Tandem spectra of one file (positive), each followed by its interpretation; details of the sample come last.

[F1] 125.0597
strong (>30%): 55.0182 [C3H3O+ (loss of C4H6O)] 79.0543 [C6H7+ (loss of CH2O2)] 84.9596 97.0647 [C6H9O+ (loss of CO)] 125.0596 [precursor]
medium (5-30%): 56.9649 69.0333 [C4H5O+ (loss of C3H4O)] 69.8995 70.0351 83.0494 [C5H7O+ (loss of C2H2O)]
weak (<5%): 83.9301 116.9716
Call: Ion formula C7H9O2+; adduct and structure open.
Candidates for C7H10O3 [M+H-H2O]+, with the chance of each: 7% 5-oxohept-6-enoic acid, C=CC(=O)CCCC(=O)O | 3% 4-oxohept-6-enoic acid, C=CCC(=O)CCC(=O)O | 90% none of these

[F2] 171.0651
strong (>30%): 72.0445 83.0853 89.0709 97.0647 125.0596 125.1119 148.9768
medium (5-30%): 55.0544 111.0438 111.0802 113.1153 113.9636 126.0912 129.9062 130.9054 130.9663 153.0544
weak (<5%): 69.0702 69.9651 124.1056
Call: C8H11O4+; most likely C8H10O4 as [M+H]+. No structure assigned. Much of the strong signal is not assigned to this ion.

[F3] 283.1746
strong (>30%): 89.0596 [C4H9O2+] 133.0858 [C6H13O3+] 194.1174
medium (5-30%): 174.0911 177.1117 [C8H17O4+] 195.0630 195.0872 [C7H15O6+ (loss of C5H12O)] 195.1226 [C8H19O5+ (loss of C4H8O2)] 283.1723 [precursor]
weak (<5%): 254.0480 266.0480
Call: Tentatively Hexaethylene glycol, OCCOCCOCCOCCOCCOCCO (C12H26O7, [M+H]+). Class: Organooxygen compounds.
Candidates for C12H26O7 [M+H]+, with the chance of each: 67% Hexaethylene glycol, OCCOCCOCCOCCOCCOCCO | 33% none of these
